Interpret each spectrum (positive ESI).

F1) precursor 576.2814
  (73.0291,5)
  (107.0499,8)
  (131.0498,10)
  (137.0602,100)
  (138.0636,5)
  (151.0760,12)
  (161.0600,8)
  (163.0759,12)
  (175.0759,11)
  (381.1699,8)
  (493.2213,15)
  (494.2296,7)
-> [M+NH4]+ of C30H38O10; a weak lead is COc1cc(CC(CO)C(CO)Cc2ccc(OC(CO)C(O)c3ccc(O)c(OC)c3)c(OC)c2)ccc1O or something close to it. Class: Dibenzylbutane lignans. (p = 0.52). Retention 707 s.
Chance of each structure for C30H38O10 [M+NH4]+: COc1cc(CC(CO)C(CO)Cc2ccc(OC(CO)C(O)c3ccc(O)c(OC)c3)c(OC)c2)ccc1O (0.33) | something else (0.67)
Annotated peaks: 175.0759: C11H11O2+ | 163.0759: C10H11O2+ | 161.0600: C10H9O2+ | 151.0760: C9H11O2+ | 137.0602: C8H9O2+ | 131.0498: C9H7O+ | 107.0499: C7H7O+ | 73.0291: C3H5O2+

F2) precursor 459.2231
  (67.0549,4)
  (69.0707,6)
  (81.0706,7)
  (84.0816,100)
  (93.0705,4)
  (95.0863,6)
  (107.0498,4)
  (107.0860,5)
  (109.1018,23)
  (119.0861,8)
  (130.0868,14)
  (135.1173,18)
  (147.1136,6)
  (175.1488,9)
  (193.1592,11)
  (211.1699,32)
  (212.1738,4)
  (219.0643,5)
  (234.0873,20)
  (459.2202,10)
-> Losses from the precursor: C12H20O10 to 135.1173. Small ions: 147.1136 C6H15N2O2+, 135.1173 C10H15+, 130.0868 C6H12NO2+, 119.0861 C9H11+, 109.1018 C8H13+, 95.0863 C7H11+, 84.0816 C5H10N+, 81.0706 C6H9+, 69.0707 C5H9+. Often a marker: 84.0816 (lysine or pipecolate immonium); isomers are possible. Retention 710 s.

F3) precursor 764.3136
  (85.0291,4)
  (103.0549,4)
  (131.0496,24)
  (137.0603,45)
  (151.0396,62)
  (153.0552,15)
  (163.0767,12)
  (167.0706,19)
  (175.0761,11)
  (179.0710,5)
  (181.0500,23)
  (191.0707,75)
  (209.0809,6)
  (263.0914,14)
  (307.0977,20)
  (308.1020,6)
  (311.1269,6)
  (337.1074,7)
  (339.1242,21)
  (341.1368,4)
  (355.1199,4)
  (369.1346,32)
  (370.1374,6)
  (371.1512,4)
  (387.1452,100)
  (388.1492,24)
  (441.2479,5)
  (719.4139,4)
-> [M+NH4]+ of C37H46O16; a weak lead is COc1cc(C2OC(c3cc(OC)c(OC(CO)C(O)c4ccc(OC5OC(CO)C(O)C(O)C5O)c(OC)c4)c(OC)c3)C3COCC23)ccc1O or something close to it. Class: Lignan glycosides. (p = 0.51). Retention 707 s.
Annotated peaks: 387.1452: C21H23O7+ | 371.1512: C21H23O6+ | 369.1346: C21H21O6+ | 355.1199: C20H19O6+ | 339.1242: C20H19O5+ | 307.0977: C19H15O4+ | 191.0707: C11H11O3+ | 181.0500: C9H9O4+ | 179.0710: C10H11O3+ | 175.0761: C11H11O2+ | 167.0706: C9H11O3+ | 163.0767: C10H11O2+ | 153.0552: C8H9O3+ | 151.0396: C8H7O3+ | 137.0603: C8H9O2+ | 131.0496: C9H7O+ | 103.0549: C8H7+ | 85.0291: C4H5O2+

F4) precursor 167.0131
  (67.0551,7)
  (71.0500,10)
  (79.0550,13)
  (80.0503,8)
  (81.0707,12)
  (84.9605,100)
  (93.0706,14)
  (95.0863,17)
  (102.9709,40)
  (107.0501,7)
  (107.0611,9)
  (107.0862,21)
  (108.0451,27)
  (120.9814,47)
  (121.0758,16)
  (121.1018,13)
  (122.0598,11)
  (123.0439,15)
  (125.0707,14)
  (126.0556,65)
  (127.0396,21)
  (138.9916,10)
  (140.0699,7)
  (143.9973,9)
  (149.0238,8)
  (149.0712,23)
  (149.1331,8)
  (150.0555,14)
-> Small ions: 71.0500 C4H7O+. Retention 708 s.

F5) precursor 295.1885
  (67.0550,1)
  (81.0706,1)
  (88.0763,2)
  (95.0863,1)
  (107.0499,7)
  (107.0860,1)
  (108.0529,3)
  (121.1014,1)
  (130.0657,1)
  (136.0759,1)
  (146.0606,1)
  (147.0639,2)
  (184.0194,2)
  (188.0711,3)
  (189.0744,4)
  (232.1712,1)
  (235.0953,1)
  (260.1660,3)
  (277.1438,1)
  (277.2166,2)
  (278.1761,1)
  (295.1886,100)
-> Small ions: 130.0657 C9H8N+, 95.0863 C7H11+, 88.0763 C4H10NO+, 81.0706 C6H9+, 67.0550 C5H7+. Retention 703 s.

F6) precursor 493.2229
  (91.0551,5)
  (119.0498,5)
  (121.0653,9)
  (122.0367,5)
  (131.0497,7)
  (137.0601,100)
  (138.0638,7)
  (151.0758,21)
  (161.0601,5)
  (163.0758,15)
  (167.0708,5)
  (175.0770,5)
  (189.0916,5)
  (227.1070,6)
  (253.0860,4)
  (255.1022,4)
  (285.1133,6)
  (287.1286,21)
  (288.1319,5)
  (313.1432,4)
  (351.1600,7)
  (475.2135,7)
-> Best ion formula, uncertain: C29H33O7+. (p = 0.81). Retention 708 s.
Annotated peaks: 475.2135: C29H31O6+ loss of H2O | 351.1600: C22H23O4+ loss of C7H10O3 | 287.1286: C17H19O4+ | 285.1133: C17H17O4+ | 255.1022: C16H15O3+ | 227.1070: C15H15O2+ | 189.0916: C12H13O2+ | 175.0770: C11H11O2+ | 167.0708: C9H11O3+ | 163.0758: C10H11O2+ | 161.0601: C10H9O2+ | 151.0758: C9H11O2+ | 137.0601: C8H9O2+ | 131.0497: C9H7O+ | 121.0653: C8H9O+ | 119.0498: C8H7O+ | 91.0551: C7H7+

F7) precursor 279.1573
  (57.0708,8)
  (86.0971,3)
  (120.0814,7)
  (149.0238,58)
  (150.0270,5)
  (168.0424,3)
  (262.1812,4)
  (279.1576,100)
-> Small ions: 120.0814 C8H10N+. Retention 705 s.

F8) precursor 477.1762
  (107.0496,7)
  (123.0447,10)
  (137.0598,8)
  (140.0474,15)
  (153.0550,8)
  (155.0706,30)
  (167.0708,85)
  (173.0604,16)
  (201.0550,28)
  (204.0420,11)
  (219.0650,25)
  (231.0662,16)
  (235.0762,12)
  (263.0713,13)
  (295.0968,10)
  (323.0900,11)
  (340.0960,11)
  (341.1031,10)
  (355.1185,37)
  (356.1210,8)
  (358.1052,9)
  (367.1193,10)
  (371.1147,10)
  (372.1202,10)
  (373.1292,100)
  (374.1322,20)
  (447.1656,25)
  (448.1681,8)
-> C24H29O10+; most likely C24H28O10 as [M+H]+. No structure assigned. (p = 0.82). Retention 709 s.
Chance of each structure for C24H28O10 [M+H]+: COc1cc(C2Oc3c(OC)cc(C=CC(=O)O)cc3C2CO)cc(OC)c1OC(CO)CO (in silico) (0.13) | something else (0.87)
Annotated peaks: 373.1292: C20H21O7+ loss of C4H8O3 | 371.1147: C20H19O7+ loss of C4H10O3 | 367.1193: C21H19O6+ loss of C3H10O4 | 355.1185: C20H19O6+ loss of C4H10O4 | 341.1031: C19H17O6+ loss of C5H12O4 | 340.0960: C19H16O6+• | 235.0762: C16H11O2+ | 231.0662: C13H11O4+ | 204.0420: C11H8O4+• | 201.0550: C12H9O3+ | 173.0604: C11H9O2+ | 167.0708: C9H11O3+ | 155.0706: C8H11O3+ | 153.0550: C8H9O3+ | 140.0474: C7H8O3+• | 137.0598: C8H9O2+ | 123.0447: C7H7O2+ | 107.0496: C7H7O+

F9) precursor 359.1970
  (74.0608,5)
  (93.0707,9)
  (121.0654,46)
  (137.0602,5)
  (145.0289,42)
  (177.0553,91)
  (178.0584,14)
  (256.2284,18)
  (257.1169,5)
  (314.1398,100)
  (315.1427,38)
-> C20H27N2O4+; most likely C20H23NO4 as [M+NH4]+. No structure assigned. (p = 0.84). Retention 703 s.
Annotated peaks: 314.1398: C18H20NO4+ loss of C2H7N | 177.0553: C10H9O3+ loss of C10H18N2O | 145.0289: C9H5O2+ | 137.0602: C8H9O2+ | 121.0654: C8H9O+ | 93.0707: C7H9+ | 74.0608: C3H8NO+

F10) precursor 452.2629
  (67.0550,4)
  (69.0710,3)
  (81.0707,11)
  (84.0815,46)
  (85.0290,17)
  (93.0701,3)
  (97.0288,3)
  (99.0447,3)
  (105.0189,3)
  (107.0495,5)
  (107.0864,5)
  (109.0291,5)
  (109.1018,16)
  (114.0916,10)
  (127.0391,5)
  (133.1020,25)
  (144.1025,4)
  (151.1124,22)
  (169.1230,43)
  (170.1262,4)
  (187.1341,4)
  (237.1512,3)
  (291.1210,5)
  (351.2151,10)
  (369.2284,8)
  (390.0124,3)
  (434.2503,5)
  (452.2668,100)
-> Best ion formula, uncertain: C22H39NNaO7+. This ion alone may not settle the call. (p = 0.56). Retention 704 s.
Annotated peaks: 452.2668: C22H39NNaO7+ precursor | 369.2284: C20H33O6+ loss of C2H6NNaO | 351.2151: C18H32NaO5+ loss of C4H7NO2 | 291.1210: C14H20NaO5+ loss of C8H19NO2 | 187.1341: C10H19O3+ | 169.1230: C10H17O2+ | 151.1124: C10H15O+ | 144.1025: C7H14NO2+ | 133.1020: C10H13+ | 127.0391: C6H7O3+ | 114.0916: C6H12NO+ | 109.1018: C8H13+ | 109.0291: C6H5O2+ | 107.0864: C8H11+ | 107.0495: C7H7O+ | 105.0189: C3H5O4+ | 99.0447: C5H7O2+ | 97.0288: C5H5O2+ | 93.0701: C7H9+ | 85.0290: C4H5O2+ | 84.0815: C5H10N+ | 81.0707: C6H9+ | 69.0710: C5H9+ | 67.0550: C5H7+

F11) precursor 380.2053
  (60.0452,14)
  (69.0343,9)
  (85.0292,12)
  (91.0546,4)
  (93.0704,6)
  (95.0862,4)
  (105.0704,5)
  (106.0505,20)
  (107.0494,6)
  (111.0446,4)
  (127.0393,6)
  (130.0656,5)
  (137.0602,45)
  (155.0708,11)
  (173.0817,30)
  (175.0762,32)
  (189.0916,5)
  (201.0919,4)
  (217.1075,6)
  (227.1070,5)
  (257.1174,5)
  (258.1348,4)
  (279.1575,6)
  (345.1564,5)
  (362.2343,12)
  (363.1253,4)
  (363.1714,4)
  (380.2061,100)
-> Best ion formula, uncertain: C18H31NNaO6+. This ion alone may not settle the call. (p = 0.83). Retention 704 s.
Annotated peaks: 380.2061: C18H31NNaO6+ precursor | 279.1575: C14H24NaO4+ loss of C4H7NO2 | 258.1348: C12H20NO5+ loss of C6H11NaO | 227.1070: C15H15O2+ loss of C3H16NNaO4 | 217.1075: C10H17O5+ loss of C8H14NNaO | 201.0919: C13H13O2+ loss of C5H18NNaO4 | 189.0916: C12H13O2+ loss of C6H18NNaO4 | 175.0762: C11H11O2+ | 173.0817: C8H13O4+ | 155.0708: C8H11O3+ | 137.0602: C8H9O2+ | 130.0656: C9H8N+ | 127.0393: C6H7O3+ | 111.0446: C6H7O2+ | 107.0494: C7H7O+ | 106.0505: C3H8NO3+ | 105.0704: C8H9+ | 95.0862: C7H11+ | 93.0704: C7H9+ | 91.0546: C7H7+ | 85.0292: C4H5O2+ | 69.0343: C4H5O+ | 60.0452: C2H6NO+

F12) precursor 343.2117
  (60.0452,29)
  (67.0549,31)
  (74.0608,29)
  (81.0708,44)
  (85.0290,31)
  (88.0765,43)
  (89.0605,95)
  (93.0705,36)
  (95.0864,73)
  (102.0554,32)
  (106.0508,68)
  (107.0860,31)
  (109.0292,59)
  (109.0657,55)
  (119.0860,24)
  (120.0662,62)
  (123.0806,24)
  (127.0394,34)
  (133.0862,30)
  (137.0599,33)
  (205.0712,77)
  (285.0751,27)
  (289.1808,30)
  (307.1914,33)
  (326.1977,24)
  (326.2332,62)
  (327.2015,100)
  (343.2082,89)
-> Losses from the precursor: 2 H2O to 307.1914, 3 H2O to 289.1808. Small ions: 133.0862 C6H13O3+, 127.0394 C6H7O3+, 123.0806 C8H11O+, 120.0662 C4H10NO3+, 119.0860 C9H11+, 109.0657 C7H9O+, 109.0292 C6H5O2+, 107.0860 C8H11+, 106.0508 C3H8NO3+, 102.0554 C4H8NO2+, 95.0864 C7H11+, 93.0705 C7H9+, 89.0605 C4H9O2+, 88.0765 C4H10NO+, 85.0290 C4H5O2+, 81.0708 C6H9+, 74.0608 C3H8NO+, 67.0549 C5H7+, 60.0452 C2H6NO+. Often a marker: 133.0862 (polyethylene glycol unit), 89.0605 (polyethylene glycol unit); isomers are possible. Retention 707 s.

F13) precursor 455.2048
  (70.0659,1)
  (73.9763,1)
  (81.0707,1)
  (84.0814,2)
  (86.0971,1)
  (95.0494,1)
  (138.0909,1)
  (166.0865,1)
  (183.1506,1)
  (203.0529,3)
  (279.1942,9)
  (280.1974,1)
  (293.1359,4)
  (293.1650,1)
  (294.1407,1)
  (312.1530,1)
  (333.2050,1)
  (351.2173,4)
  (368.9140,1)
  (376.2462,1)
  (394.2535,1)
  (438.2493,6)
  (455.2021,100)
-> Small ions: 95.0494 C6H7O+, 86.0971 C5H12N+, 84.0814 C5H10N+, 81.0707 C6H9+, 70.0659 C4H8N+. Often a marker: 84.0814 (lysine or pipecolate immonium); isomers are possible. Retention 709 s.

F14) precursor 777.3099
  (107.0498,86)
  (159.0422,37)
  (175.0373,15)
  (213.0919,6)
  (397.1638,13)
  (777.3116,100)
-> Best ion formula, uncertain: C40H50NaO14+. (p = 0.59). Retention 708 s.
Chance of each structure for C40H50O14 [M+Na]+: COc1cc(C(O)C(CO)Oc2ccc(CC(CO)C(CO)Cc3ccc(OC(CO)C(O)c4ccc(O)c(OC)c4)c(OC)c3)cc2OC)ccc1O (0.06) | COc1cc(CC(CO)C(CO)Cc2ccc(OC(CO)C(O)c3ccc(OC(CO)C(O)c4ccc(O)c(OC)c4)c(OC)c3)c(OC)c2)ccc1O (in silico) (0.05) | COc1cc(CC(O)(CO)C(CO)Cc2ccc(O)c(OCOc3ccc(CC(CO)C(O)(CO)Cc4ccc(O)c(OC)c4)cc3OC)c2)ccc1O (0.04) | something else (0.85)
Annotated peaks: 777.3116: C40H50NaO14+ precursor | 397.1638: C21H26NaO6+ | 213.0919: C14H13O2+ | 175.0373: C8H8NaO3+ | 159.0422: C8H8NaO2+ | 107.0498: C7H7O+

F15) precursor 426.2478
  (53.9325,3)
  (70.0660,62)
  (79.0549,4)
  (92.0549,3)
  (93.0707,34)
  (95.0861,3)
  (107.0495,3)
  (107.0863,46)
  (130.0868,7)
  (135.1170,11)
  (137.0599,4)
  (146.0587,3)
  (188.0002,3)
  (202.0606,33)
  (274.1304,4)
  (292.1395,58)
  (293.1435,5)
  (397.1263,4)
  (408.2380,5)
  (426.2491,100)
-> Small ions: 130.0868 C6H12NO2+, 107.0863 C8H11+, 95.0861 C7H11+, 93.0707 C7H9+, 79.0549 C6H7+, 70.0660 C4H8N+. Often a marker: 70.0660 (proline immonium); isomers are possible. Retention 705 s.

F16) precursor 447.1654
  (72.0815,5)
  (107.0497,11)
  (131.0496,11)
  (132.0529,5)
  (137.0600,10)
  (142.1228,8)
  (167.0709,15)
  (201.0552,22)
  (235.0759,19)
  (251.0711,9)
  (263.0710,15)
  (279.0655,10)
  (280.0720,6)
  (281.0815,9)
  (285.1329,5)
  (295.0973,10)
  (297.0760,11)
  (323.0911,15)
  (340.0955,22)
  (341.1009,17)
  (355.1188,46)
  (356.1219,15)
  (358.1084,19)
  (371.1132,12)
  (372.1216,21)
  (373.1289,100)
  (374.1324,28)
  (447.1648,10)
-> C23H27O9+; most likely C23H26O9 as [M+H]+. No structure assigned. Retention 710 s.

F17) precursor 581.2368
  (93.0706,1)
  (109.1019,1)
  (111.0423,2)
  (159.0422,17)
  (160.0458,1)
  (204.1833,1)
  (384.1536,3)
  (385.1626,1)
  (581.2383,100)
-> [M+Na]+ of C30H38O10; best candidate, uncertain: COc1cc(CC(CO)C(CO)Cc2ccc(OC(CO)C(O)c3ccc(O)c(OC)c3)c(OC)c2)ccc1O. Class: Dibenzylbutane lignans. (p = 0.51). Retention 706 s.
Chance of each structure for C30H38O10 [M+Na]+: COc1cc(CC(CO)C(CO)Cc2ccc(OC(CO)C(O)c3ccc(O)c(OC)c3)c(OC)c2)ccc1O (0.51) | something else (0.49)
Annotated peaks: 581.2383: C30H38NaO10+ precursor | 159.0422: C8H8NaO2+ | 111.0423: C4H8NaO2+ | 109.1019: C8H13+ | 93.0706: C7H9+

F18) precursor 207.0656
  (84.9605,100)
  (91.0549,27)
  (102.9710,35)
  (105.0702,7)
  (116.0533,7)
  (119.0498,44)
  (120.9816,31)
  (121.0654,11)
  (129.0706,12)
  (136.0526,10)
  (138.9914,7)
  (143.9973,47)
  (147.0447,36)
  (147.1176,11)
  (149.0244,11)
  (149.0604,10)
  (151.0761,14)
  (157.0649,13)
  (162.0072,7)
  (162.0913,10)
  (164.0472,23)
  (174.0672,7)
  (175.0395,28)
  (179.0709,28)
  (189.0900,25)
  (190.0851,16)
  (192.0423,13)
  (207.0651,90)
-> Ion formula C11H11O4+; adduct and structure open. Retention 706 s.

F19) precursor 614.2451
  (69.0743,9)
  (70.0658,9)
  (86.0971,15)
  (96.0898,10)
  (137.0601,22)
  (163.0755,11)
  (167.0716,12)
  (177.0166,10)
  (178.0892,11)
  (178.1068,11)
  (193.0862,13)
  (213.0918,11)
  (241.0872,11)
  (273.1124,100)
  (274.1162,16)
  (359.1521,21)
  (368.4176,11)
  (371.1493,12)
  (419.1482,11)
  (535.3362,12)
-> Best ion formula, uncertain: C28H40NO14+. Retention 707 s.

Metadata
Species: Cyrtopodium glutiniferum
MS platform: Q Exactive Plus
Preparation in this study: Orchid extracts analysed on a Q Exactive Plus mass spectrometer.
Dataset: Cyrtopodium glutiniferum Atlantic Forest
